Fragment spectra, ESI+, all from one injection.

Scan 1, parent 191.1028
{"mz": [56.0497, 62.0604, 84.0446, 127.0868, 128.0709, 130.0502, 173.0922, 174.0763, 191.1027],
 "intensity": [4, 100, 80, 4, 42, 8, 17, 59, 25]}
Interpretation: [M+H]+ of C7H14N2O4; best candidate, uncertain: n5-(2-hydroxyethyl)-l-glutamine, NC(CCC(=O)NCCO)C(=O)O. Likely class: Carboxylic acids and derivatives. Estimated probability 0.65. RT = 86 s.
Chance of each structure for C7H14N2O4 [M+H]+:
- 65% n5-(2-hydroxyethyl)-l-glutamine, NC(CCC(=O)NCCO)C(=O)O
- 12% 2-amino-5-(2-aminoethoxy)-5-oxopentanoic acid, NCCOC(=O)CCC(N)C(=O)O
- 23% none of these
Annotated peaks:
- m/z 56.0497 C3H6N+
- m/z 62.0604 C2H8NO+
- m/z 84.0446 C4H6NO+
- m/z 127.0868 C6H11N2O+ loss of CH2O2 + H2O
- m/z 128.0709 C6H10NO2+ loss of CH5NO2
- m/z 130.0502 C5H8NO3+ loss of C2H7NO
- m/z 173.0922 C7H13N2O3+ loss of H2O
- m/z 174.0763 C7H12NO4+ loss of NH3
- m/z 191.1027 precursor

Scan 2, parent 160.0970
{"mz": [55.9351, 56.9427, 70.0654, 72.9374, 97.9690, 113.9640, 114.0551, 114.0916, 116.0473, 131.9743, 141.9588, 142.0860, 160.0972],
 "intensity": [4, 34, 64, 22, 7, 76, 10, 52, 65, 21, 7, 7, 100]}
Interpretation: Ion C7H14NO3+, likely [M+H]+ of C7H13NO3; structure open. Estimated probability 0.89. RT = 87 s.
Chance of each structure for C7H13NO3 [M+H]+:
- 42% Medicanine, O=C(O)C1CCN1CCCO
- 6% 1-(2-hydroxyethyl)pyrrolidine-2-carboxylic acid, O=C(O)C1CCCN1CCO
- 5% 1-(1-hydroxyethyl)pyrrolidine-2-carboxylic acid, CC(O)N1CCCC1C(=O)O
- 47% none of these
Annotated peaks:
- m/z 70.0654 C4H8N+ loss of C3H6O3
- m/z 114.0551 C5H8NO2+ loss of C2H6O
- m/z 114.0916 C6H12NO+ loss of CH2O2
- m/z 142.0860 C7H12NO2+ loss of H2O
- m/z 160.0972 precursor

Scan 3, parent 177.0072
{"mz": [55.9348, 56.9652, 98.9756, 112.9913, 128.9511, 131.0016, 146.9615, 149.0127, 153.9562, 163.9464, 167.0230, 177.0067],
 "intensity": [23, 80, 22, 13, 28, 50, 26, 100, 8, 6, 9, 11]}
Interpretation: Likely inorganic or metal-containing ion. Estimated probability 0.80. RT = 88 s

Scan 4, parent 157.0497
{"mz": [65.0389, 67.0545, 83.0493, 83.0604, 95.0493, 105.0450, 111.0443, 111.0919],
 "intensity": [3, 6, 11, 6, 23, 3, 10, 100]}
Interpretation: The ion is C7H9O4+. Possibly formed in the source. Much of the strong signal is not assigned to this ion. RT = 90 s

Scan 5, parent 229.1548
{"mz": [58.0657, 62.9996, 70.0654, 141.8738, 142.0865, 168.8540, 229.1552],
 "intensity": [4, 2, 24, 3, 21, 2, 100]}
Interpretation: [M]+ of C11H21N2O3; a weak lead is Tmap, CC(C(=O)N1CCCC1C(=O)[O-])[N+](C)(C)C or something close to it. Likely class: Carboxylic acids and derivatives. Estimated probability 0.51. RT = 93 s.
Chance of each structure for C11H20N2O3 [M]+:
- 43% Tmap, CC(C(=O)N1CCCC1C(=O)[O-])[N+](C)(C)C
- 57% none of these
Annotated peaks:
- m/z 58.0657 C3H8N+
- m/z 70.0654 C4H8N+
- m/z 142.0865 C7H12NO2+ loss of C4H9NO
- m/z 229.1552 precursor

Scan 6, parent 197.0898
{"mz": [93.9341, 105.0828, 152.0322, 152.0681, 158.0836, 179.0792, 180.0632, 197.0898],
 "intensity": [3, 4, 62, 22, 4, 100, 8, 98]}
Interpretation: [M+Na]+ of C7H14N2O3; probably Theanine, CCNC(=O)CCC(N)C(=O)O or a near isomer. Likely class: Carboxylic acids and derivatives. Estimated probability 0.83. RT = 93 s.
Chance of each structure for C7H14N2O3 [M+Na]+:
- 45% Theanine, CCNC(=O)CCC(N)C(=O)O
- 55% none of these
Annotated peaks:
- m/z 152.0322 C5H7NNaO3+ loss of C2H7N
- m/z 152.0681 C6H11NNaO2+ loss of CH3NO
- m/z 179.0792 C7H12N2NaO2+ loss of H2O
- m/z 180.0632 C7H11NNaO3+ loss of NH3
- m/z 197.0898 precursor

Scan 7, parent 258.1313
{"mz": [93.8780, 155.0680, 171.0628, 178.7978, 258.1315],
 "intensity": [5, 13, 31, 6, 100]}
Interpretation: Tentative composition C10H21NNaO5+. Estimated probability 0.70. RT = 94 s.
Annotated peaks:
- m/z 155.0680 C6H12NaO3+
- m/z 171.0628 C6H12NaO4+ loss of C4H9NO
- m/z 258.1315 precursor

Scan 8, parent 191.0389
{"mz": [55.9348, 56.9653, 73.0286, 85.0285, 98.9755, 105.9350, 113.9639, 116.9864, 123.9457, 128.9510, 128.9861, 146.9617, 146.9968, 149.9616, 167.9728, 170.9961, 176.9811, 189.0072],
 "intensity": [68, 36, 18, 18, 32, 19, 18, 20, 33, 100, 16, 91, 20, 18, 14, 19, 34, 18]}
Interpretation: Likely inorganic or metal-containing ion. Estimated probability 0.80. RT = 95 s

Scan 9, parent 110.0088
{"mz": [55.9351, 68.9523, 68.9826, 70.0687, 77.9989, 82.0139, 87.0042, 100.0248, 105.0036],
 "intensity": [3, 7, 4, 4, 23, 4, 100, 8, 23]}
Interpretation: Reads as magnesium adduct ion (MgC3H4NO2+). Estimated probability 0.76. RT = 97 s

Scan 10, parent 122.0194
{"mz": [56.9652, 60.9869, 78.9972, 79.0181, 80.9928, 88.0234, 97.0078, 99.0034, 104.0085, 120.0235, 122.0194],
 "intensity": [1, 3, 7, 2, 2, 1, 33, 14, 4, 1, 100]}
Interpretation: Mass differences fit H2O to 104.0085. No confident formula. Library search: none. RT = 97 s

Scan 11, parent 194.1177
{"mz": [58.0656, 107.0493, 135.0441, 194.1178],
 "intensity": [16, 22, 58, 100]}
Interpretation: [M]+ of C11H16NO2; a weak lead is (4-carboxyphenyl)methyl-trimethylazanium, C[N+](C)(C)Cc1ccc(C(=O)O)cc1 or something close to it. Estimated probability 0.52. RT = 101 s.
Chance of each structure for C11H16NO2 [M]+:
- 35% (4-carboxyphenyl)methyl-trimethylazanium, C[N+](C)(C)Cc1ccc(C(=O)O)cc1
- 6% (3-carboxyphenyl)methyl-trimethylazanium, C[N+](C)(C)Cc1cccc(C(=O)O)c1
- 59% none of these
Annotated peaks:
- m/z 58.0656 C3H8N+
- m/z 107.0493 C7H7O+ loss of C4H9NO
- m/z 135.0441 C8H7O2+ loss of C3H9N
- m/z 194.1178 precursor

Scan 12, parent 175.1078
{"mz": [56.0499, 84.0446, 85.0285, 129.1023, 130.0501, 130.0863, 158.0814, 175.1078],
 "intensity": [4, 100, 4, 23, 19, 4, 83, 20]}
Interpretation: Likely Theanine, CCNC(=O)CCC(N)C(=O)O (C7H14N2O3, [M+H]+). Likely class: Carboxylic acids and derivatives. Estimated probability 0.88. RT = 108 s.
Chance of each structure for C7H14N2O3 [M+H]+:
- 88% Theanine, CCNC(=O)CCC(N)C(=O)O
- 12% none of these
Annotated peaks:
- m/z 56.0499 C3H6N+
- m/z 84.0446 C4H6NO+ loss of C3H9NO2
- m/z 129.1023 C6H13N2O+ loss of CH2O2
- m/z 130.0501 C5H8NO3+ loss of C2H7N
- m/z 158.0814 C7H12NO3+ loss of NH3
- m/z 175.1078 precursor

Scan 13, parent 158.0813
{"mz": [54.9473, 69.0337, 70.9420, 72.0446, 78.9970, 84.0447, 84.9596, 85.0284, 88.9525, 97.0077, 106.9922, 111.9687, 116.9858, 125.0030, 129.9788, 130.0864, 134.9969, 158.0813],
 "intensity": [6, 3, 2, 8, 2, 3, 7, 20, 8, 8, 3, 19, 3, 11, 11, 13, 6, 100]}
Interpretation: The ion is C7H12NO3+. Another ion of the same compound would help confirm this. RT = 109 s

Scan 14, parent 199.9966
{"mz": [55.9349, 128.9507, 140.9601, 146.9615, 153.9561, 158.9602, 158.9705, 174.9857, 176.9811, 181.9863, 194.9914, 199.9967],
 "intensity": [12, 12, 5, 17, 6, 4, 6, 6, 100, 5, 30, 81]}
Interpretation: Likely inorganic or metal-containing ion. Estimated probability 0.80. RT = 112 s

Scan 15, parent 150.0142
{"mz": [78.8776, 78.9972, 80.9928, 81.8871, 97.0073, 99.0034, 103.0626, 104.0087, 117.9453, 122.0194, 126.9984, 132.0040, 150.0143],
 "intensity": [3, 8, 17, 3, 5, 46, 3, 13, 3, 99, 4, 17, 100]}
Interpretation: Mass differences fit H2O to 132.0040, CO to 122.0194, CH2O2 to 104.0087. No confident formula. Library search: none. RT = 112 s

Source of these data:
Species: Camellia sinensis
MS platform: Thermo Q-Exactive Focus
Run details: factory: Hunan Baishaxi Tea Factory Co. Ltd; material: dark tea leaves; time: 1 years storage; treatment: Qian-liang tea
Study: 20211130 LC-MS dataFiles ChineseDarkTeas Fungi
Tags: Chinese dark teas, fungi
